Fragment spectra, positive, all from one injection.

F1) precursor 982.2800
{"ms2": [[267.021,11,"C4H11O13+"],[281.040,67],[282.061,26,"C12H12NO7+"],[283.060,23,"C16H11O5+"],[299.041,24,"C12H11O9+"],[341.007,30],[342.112,17,"C22H16NO3+"],[342.990,12],[355.053,44,"C11H15O13+"],[356.081,23,"C11H18NO12+"],[357.153,24,"C27H19N+•"],[429.090,100],[430.086,62],[431.091,81],[503.062,68,"C26H15O11+"],[504.127,51],[505.102,80],[965.254,22,"C43H49O25+ (NH3 lost)"]]}
-> Best ion formula, uncertain: C43H52NO25+. This scan alone may not settle the call. RT 1480 s.

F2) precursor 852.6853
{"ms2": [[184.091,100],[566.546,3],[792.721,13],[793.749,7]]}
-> Best ion formula, uncertain: C50H95NO7P+. This scan alone may not settle the call. Some main peaks are unassigned, so the spectrum may be mixed. RT 1434 s.

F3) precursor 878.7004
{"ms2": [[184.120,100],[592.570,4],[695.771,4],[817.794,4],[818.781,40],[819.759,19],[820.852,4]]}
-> Best ion formula, uncertain: C52H97NO7P+. Some main peaks are unassigned, so the spectrum may be mixed. RT 1440 s.

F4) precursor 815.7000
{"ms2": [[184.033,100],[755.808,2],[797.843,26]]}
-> Best ion formula, uncertain: C47H96N2O6P+. Some main peaks are unassigned, so the spectrum may be mixed. RT 1474 s.

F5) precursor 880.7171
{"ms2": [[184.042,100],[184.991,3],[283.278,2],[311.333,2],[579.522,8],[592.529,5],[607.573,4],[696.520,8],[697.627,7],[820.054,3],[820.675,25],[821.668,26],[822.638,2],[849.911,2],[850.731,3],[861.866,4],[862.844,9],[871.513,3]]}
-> Best ion formula, uncertain: C52H99NO7P+. This scan alone may not settle the call. RT 1458 s.

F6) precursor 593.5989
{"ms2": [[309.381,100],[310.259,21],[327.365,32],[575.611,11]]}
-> Best ion formula, uncertain: C38H77N2O2+. This scan alone may not settle the call. Some main peaks are unassigned, so the spectrum may be mixed. RT 1434 s.

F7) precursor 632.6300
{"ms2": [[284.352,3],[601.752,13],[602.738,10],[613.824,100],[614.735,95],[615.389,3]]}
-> Likely inorganic or metal-containing ion. RT 1466 s.

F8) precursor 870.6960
{"ms2": [[184.061,100,"C8H10NO4+"],[502.409,2],[608.561,5,"C38H74NO4+"],[632.812,4],[650.700,3],[794.767,29],[810.691,4],[811.948,3],[812.821,16],[851.856,2],[852.874,3]]}
-> Likely the lipid PC 42:2 (C50H97NO8P, [M]+). RT 1461 s.

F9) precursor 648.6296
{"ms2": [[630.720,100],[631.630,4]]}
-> Best ion formula, uncertain: C42H82NO3+. This ion alone may not settle the call. Some main peaks are unassigned, so the spectrum may be mixed. RT 1466 s.

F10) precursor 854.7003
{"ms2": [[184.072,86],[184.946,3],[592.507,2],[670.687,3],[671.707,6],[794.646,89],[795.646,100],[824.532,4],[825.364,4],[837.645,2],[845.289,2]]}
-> Best ion formula, uncertain: C50H97NO7P+. RT 1446 s.

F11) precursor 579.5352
{"ms2": [[95.085,42,"C7H11+"],[97.101,17,"C7H13+"],[99.080,1],[109.101,34,"C8H13+"],[111.117,9,"C8H15+"],[123.117,20,"C9H15+"],[125.133,3,"C9H17+"],[137.133,9,"C10H17+"],[151.148,4,"C11H19+"],[165.164,2,"C12H21+"],[179.180,1],[221.227,2,"C16H29+"],[239.238,12,"C16H31O+"],[249.258,2,"C18H33+"],[267.269,8,"C18H35O+"],[579.536,100,"C37H71O4+ precursor"]]}
-> Best ion formula, uncertain: C37H71O4+. RT 1455 s.

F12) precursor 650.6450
{"ms2": [[95.086,2],[109.101,2],[266.285,19,"C18H36N+"],[284.296,39,"C18H38NO+"],[285.299,3],[302.307,8,"C18H40NO2+"],[349.348,2],[366.375,4],[614.626,7,"C42H80NO+ (2 H2O lost)"],[632.637,100,"C42H82NO2+ (H2O lost)"],[633.641,19],[650.647,3,"C42H84NO3+ precursor"]]}
-> Tentatively the lipid Cer 42:1;O2 (C42H83NO3, [M+H]+). RT 1482 s.

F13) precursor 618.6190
{"ms2": [[250.284,4],[264.278,29],[278.308,44],[282.288,2],[296.286,4],[340.398,3],[588.641,15],[600.609,100,"C41H78NO+ (H2O lost)"],[601.352,2]]}
-> Best ion formula, uncertain: C41H80NO2+. RT 1486 s.

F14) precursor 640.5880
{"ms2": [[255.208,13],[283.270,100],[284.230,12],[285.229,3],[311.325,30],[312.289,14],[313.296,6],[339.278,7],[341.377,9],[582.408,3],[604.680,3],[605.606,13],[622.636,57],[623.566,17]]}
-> Best ion formula, uncertain: C39H78NO5+. Some main peaks are unassigned, so the spectrum may be mixed. RT 1461 s.

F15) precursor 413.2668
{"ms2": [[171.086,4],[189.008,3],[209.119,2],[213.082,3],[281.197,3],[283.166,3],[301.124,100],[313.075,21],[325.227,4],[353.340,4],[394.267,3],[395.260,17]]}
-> Best ion formula, uncertain: C24H38NaO4+. This ion alone may not settle the call. RT 1472 s.

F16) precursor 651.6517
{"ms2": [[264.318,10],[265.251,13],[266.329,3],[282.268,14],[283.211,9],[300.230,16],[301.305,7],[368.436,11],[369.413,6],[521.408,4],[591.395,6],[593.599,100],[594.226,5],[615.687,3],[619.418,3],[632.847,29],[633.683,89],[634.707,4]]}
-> Likely inorganic or metal-containing ion. This scan alone may not settle the call. RT 1438 s.

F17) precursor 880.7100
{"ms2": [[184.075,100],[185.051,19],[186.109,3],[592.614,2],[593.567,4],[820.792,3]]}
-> Tentatively the lipid PC O-44:5 (C52H96NO7P, [M+H]+). What was isolated is the M+2 isotope of that ion. RT 1431 s.

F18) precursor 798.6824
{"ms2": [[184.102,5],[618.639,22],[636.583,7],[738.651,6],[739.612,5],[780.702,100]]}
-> The ion is C47H92NO8+. This scan alone may not settle the call. Some main peaks are unassigned, so the spectrum may be mixed. RT 1440 s.

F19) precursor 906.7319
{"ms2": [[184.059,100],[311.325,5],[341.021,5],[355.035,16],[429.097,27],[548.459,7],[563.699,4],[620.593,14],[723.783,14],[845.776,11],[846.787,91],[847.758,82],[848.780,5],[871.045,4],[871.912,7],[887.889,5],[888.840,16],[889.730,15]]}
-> Best ion formula, uncertain: C54H101NO7P+. This scan alone may not settle the call. RT 1484 s.

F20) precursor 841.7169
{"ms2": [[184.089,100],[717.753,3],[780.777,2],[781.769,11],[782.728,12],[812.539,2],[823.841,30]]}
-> Tentatively the lipid SM 44:2;O2 (C49H97N2O6P, [M+H]+). RT 1446 s.

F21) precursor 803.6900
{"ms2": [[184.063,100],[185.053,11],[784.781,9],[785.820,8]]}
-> Best ion formula, uncertain: C46H94N2O6P+. What was isolated is the M+2 isotope of that ion. RT 1435 s.

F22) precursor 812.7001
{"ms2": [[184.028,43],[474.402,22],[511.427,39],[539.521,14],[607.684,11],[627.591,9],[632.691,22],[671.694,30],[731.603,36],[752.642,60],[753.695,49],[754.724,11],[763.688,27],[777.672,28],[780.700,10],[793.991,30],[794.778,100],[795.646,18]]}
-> Best ion formula, uncertain: C48H94NO8+. This scan alone may not settle the call. RT 1475 s.

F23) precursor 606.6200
{"ms2": [[224.238,6,"C15H30N+"],[236.238,43,"C16H30N+"],[237.242,41],[238.244,6],[251.257,5],[252.270,12,"C17H34N+"],[253.273,11],[254.249,9,"C16H32NO+"],[255.252,9],[264.270,92,"C18H34N+"],[265.273,100],[266.285,64,"C18H36N+"],[282.280,22,"C18H36NO+"],[283.284,21],[284.297,11,"C18H38NO+"],[340.359,25,"C22H46NO+"],[587.598,7],[588.610,40,"C40H78NO+ (H2O lost)"]]}
-> Best ion formula, uncertain: C40H80NO2+. This scan alone may not settle the call. RT 1471 s.
Structure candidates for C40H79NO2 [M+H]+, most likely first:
- N-[(E,2S,3R)-3-hydroxyoctadec-4-en-2-yl]docosanamide, CCCCCCCCCCCCCC=CC(O)C(C)NC(=O)CCCCCCCCCCCCCCCCCCCCC 33%
- other 67%

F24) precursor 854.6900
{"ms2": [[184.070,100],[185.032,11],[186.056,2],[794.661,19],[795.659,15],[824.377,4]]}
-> Best ion formula, uncertain: C50H95NO7P+. What was isolated is the M+2 isotope of that ion. RT 1437 s.

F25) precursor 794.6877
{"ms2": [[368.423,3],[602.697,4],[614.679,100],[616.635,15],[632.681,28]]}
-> The ion is C48H92NO7+. This scan alone may not settle the call. RT 1464 s.

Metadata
Organism: Homo sapiens
Acquired on: LTQ Velos ETD
This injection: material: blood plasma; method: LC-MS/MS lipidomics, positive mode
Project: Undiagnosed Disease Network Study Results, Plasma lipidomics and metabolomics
